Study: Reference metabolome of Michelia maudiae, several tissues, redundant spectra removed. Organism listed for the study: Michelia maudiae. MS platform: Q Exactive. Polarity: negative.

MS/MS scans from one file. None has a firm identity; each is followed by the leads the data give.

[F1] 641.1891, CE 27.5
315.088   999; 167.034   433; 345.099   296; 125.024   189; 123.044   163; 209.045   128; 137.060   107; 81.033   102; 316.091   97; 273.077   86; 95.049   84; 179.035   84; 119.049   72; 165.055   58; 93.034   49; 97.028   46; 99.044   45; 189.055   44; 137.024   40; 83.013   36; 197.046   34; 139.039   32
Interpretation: Formula candidates: C33H29N4O10- (97% of fragment height).

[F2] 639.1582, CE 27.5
639.161   999 (precursor); 177.019   659 (C9H5O4-); 161.024   471 (C9H5O3-); 331.047   256 (C16H11O8-); 330.039   211 (C16H10O8-•); 133.029   202 (C8H5O2-); 287.019   186; 461.167   126; 135.045   113 (C8H7O2-); 313.036   101 (C16H9O7-); 123.044   97 (C7H7O2-); 302.044   90 (C15H10O7-•); 315.013   86; 179.035   84 (C9H7O4-); 285.041   82 (C15H9O6-); 59.013   81; 149.024   74 (C8H5O3-); 316.022   72 (C15H8O8-•); 151.039   64 (C8H7O3-); 270.017   64; 259.025   61 (C13H7O6-); 243.030   60 (C13H7O5-)
Interpretation: [M-H]- of C28H32O17; a weak lead is laricitrin 3-O-rutinoside, COc1cc(-c2oc3cc(O)cc(O)c3c(=O)c2OC2OC(COC3OC(C)C(O)C(O)C3O)C(O)C(O)C2O)cc(O)c1O or something close to it. Class: Flavonoids.

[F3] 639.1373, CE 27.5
300.028   999 (C15H8O7-•); 639.137   680 (precursor); 271.025   642; 301.035   448 (C15H9O7-); 463.089   334 (C21H19O12-); 255.030   293; 161.024   156 (C9H5O3-); 243.030   148 (C13H7O5-); 151.003   137; 417.157   93; 315.052   91 (C16H11O7-); 151.039   88 (C8H7O3-); 272.030   72; 178.998   62; 133.029   55 (C8H5O2-); 59.013   50; 299.021   50; 227.035   44 (C13H7O4-); 107.013   42; 135.045   42 (C8H7O2-); 218.058   36; 136.016   35
Interpretation: [M-H]- of C31H28O15; a weak lead is Quercetin-3-O-(6"-feruloyl)-.beta.-galactopyranoside, COc1cc(C=CC(=O)OCC2OC(Oc3c(-c4ccc(O)c(O)c4)oc4cc(O)cc(O)c4c3=O)C(O)C(O)C2O)ccc1O or something close to it.
Chance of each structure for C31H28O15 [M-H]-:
Quercetin-3-O-(6"-feruloyl)-.beta.-galactopyranoside, COc1cc(C=CC(=O)OCC2OC(Oc3c(-c4ccc(O)c(O)c4)oc4cc(O)cc(O)c4c3=O)C(O)C(O)C2O)ccc1O (38%)
COc1ccc(C=CC(=O)OCC2OC(Oc3c(-c4ccc(O)c(O)c4)oc4cc(O)cc(O)c4c3=O)C(O)C(O)C2O)cc1O (in silico) (3%)
not listed (59%)

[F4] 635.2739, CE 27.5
617.263   999 (C33H37N4O8-); 269.130   553 (C16H17N2O2-); 575.253   377 (C31H35N4O7-); 241.098   323 (C14H13N2O2-); 635.275   301 (precursor); 303.136   278 (C16H19N2O4-); 255.114   205 (C15H15N2O2-); 313.120   194 (C17H17N2O4-); 227.083   193 (C13H11N2O2-); 226.124   188 (C15H16NO-); 140.071   181 (C7H10NO2-); 618.266   168; 134.061   118 (C8H8NO-); 164.071   115 (C9H10NO2-); 453.191   105; 273.125   98 (C15H17N2O3-); 122.060   92; 146.061   89 (C9H8NO-); 162.056   88 (C9H8NO2-); 315.135   75 (C17H19N2O4-); 301.120   74 (C16H17N2O4-); 285.123   72
Interpretation: Ion formula probably C33H39N4O9-.

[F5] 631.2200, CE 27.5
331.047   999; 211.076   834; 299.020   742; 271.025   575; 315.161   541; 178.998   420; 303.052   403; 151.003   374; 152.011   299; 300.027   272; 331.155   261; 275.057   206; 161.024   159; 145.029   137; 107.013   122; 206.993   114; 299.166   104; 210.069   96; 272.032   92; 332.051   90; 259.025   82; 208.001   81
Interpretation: Formula candidates: C36H31N4O7- (96% of fragment height).

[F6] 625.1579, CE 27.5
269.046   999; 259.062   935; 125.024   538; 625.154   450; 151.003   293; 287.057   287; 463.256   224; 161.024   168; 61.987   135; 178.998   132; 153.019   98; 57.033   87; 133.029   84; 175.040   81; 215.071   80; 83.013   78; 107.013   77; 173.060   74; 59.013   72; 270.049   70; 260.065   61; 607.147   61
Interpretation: Formula candidates: C29H26FN4O11- (90% of fragment height).

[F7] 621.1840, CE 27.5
161.024   999 (C9H5O3-); 229.051   516 (C13H9O4-); 477.141   465 (C23H25O11-); 621.184   396 (precursor); 457.115   301 (C23H21O10-); 133.029   292 (C8H5O2-); 273.041   248 (C14H9O6-); 389.089   241 (C19H17O9-); 135.045   240 (C8H7O2-); 275.057   190 (C14H11O6-); 603.173   167 (C29H31O14-); 201.056   159 (C12H9O3-); 123.044   155 (C7H7O2-); 303.052   147 (C15H11O7-); 109.029   126 (C6H5O2-); 285.042   123; 427.105   113 (C22H19O9-); 179.035   108 (C9H7O4-); 185.061   103 (C12H9O2-); 187.039   97 (C11H7O3-); 215.035   95 (C12H7O4-); 259.062   92 (C14H11O5-)
Interpretation: Ion formula probably C29H33O15-.

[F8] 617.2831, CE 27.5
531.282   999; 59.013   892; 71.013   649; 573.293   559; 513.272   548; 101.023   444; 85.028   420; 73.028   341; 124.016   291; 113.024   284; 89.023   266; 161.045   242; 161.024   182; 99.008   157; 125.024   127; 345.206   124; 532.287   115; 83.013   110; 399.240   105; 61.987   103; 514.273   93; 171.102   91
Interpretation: Neutral losses: CO2 to 573.293, C3H2O3 to 531.282.
